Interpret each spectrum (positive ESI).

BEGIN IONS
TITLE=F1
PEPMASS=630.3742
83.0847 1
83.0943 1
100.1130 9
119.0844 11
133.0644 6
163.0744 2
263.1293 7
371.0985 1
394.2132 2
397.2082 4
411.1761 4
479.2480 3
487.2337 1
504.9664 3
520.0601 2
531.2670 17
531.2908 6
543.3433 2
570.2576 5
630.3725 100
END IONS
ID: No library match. Ranked ion formulas (unconfirmed): C32H57NO9P+ 0.10. By mass alone: 100.1130 C6H14N+. RT 2.2 min.

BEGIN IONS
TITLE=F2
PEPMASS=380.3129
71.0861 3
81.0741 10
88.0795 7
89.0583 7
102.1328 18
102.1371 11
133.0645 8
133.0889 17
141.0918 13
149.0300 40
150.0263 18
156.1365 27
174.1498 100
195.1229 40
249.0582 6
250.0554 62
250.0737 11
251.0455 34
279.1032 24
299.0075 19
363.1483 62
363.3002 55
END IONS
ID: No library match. No formula scored well. By mass alone: 141.0918 C8H13O2+, 89.0583 C4H9O2+. RT 2.3 min.

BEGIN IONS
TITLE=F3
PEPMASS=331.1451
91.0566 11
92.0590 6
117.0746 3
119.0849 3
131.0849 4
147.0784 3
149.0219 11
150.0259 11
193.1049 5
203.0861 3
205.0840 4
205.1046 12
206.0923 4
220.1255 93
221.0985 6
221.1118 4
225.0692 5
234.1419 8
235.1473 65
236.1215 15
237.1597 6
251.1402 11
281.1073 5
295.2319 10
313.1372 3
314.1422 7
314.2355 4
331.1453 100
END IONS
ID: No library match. Ranked ion formulas (unconfirmed): C18H23N2O2S+ 0.59. The first would be C18H22N2O2S as [M+H]+. Under C18H23N2O2S+: main product ions: 235.1473 C18H19+, 225.0692 C10H13N2O2S+, 221.1118 C12H17N2S+, 221.0985 C13H17OS+, 205.1046 C13H17S+, 193.1049 C12H17S+, 131.0849 C10H11+, 91.0566 C4H11S+. RT 2.4 min.

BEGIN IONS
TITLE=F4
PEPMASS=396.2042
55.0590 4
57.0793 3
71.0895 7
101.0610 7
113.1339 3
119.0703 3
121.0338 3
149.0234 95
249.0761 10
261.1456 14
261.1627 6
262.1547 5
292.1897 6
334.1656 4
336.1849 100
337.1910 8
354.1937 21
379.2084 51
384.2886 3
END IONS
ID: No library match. No formula scored well. Mass differences fit C2H2O to 354.1937, C2H4O2 to 336.1849. RT 2.5 min.

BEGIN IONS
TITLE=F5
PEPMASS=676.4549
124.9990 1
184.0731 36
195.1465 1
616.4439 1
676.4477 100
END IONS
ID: Best ion formula, uncertain: C35H67NO9P+. A better scan would help confirm this. RT 2.5 min.
Annotated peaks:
- 184.0731 C5H15NO4P+
- 676.4477 C35H67NO9P+ precursor

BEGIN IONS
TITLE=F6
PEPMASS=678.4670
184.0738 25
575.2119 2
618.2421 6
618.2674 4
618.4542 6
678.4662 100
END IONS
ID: Best ion formula, uncertain: C35H69NO9P+. Likely class: Glycerophospholipids. RT 2.5 min.
Annotated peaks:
- 184.0738 C5H15NO4P+
- 678.4662 C35H69NO9P+ precursor

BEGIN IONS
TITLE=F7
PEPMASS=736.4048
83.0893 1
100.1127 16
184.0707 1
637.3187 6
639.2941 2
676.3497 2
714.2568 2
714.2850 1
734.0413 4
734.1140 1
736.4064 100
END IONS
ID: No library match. Ranked ion formulas (unconfirmed): C35H62NO15+ 0.23. By mass alone: 100.1127 C6H14N+. RT 2.7 min.

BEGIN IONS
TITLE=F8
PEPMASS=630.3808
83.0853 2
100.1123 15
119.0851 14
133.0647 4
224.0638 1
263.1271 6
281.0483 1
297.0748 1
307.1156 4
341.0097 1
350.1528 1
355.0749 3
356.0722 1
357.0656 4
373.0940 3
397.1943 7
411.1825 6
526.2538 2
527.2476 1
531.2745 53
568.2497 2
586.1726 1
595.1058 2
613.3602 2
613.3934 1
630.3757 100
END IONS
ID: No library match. No formula scored well. By mass alone: 119.0851 C9H11+, 100.1123 C6H14N+. RT 2.8 min.

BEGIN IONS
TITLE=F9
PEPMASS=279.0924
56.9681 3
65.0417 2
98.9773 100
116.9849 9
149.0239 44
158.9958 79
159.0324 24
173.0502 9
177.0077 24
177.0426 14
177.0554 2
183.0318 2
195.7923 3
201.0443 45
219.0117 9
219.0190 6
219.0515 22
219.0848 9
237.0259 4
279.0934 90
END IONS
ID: Ion formula C18H16OP+; adduct and structure open. Much of the strong signal is not assigned to this ion. RT 3.0 min.

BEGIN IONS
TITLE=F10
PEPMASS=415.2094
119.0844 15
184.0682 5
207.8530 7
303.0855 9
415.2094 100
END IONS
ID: Best ion formula, uncertain: C24H31O6+. RT 3.0 min.
Annotated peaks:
- 119.0844 C9H11+
- 303.0855 C16H15O6+
- 415.2094 C24H31O6+ precursor
Possible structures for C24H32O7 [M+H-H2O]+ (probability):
- Schizandrin, COc1cc2c(c(OC)c1OC)-c1c(cc(OC)c(OC)c1OC)CC(C)(O)C(C)C2 (0.30)
- something else (0.70)

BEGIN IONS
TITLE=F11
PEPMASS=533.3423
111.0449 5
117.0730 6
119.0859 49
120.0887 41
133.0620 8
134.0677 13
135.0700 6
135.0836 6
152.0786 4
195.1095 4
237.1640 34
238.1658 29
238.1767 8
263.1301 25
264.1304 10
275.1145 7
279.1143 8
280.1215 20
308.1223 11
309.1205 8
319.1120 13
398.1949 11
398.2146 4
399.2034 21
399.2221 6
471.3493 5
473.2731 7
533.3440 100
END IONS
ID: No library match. No formula scored well. By mass alone: 119.0859 C9H11+, 111.0449 C6H7O2+. RT 3.1 min.

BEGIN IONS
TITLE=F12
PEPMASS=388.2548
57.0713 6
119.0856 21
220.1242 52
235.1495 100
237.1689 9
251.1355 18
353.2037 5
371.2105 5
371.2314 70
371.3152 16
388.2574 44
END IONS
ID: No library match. No formula scored well. Mass differences fit NH3 to 371.2314. By mass alone: 119.0856 C9H11+. RT 3.2 min.

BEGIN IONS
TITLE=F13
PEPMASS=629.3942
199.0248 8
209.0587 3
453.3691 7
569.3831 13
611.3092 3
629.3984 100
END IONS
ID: Best ion formula, uncertain: C35H58NaO8+. Another ion of the same compound would help confirm this. RT 3.3 min.
Annotated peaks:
- 209.0587 C14H9O2+
- 453.3691 C29H50NaO2+
- 629.3984 C35H58NaO8+ precursor

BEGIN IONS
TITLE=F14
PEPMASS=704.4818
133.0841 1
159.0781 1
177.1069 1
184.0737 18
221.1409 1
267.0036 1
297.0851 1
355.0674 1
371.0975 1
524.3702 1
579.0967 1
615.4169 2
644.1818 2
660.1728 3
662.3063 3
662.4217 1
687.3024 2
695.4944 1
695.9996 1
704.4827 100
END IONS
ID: Probably PS 31:0, C37H72NO10P, as [M+H-H2O]+. RT 3.4 min.
Annotated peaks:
- 184.0737 C5H15NO4P+
- 267.0036 C11H8O6P+
- 524.3702 C26H55NO7P+
- 615.4169 C37H60O5P+ (loss of H11NO4)
- 704.4827 C37H71NO9P+ precursor

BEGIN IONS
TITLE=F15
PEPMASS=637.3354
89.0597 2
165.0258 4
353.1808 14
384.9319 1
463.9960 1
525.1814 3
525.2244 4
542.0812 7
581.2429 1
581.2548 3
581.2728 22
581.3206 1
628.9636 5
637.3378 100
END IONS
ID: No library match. No formula scored well. Mass differences fit C4H8 to 581.2728. By mass alone: 89.0597 C4H9O2+. RT 3.5 min.

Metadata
Source: Homo sapiens
Material: plasma
Clinical group: control
Study: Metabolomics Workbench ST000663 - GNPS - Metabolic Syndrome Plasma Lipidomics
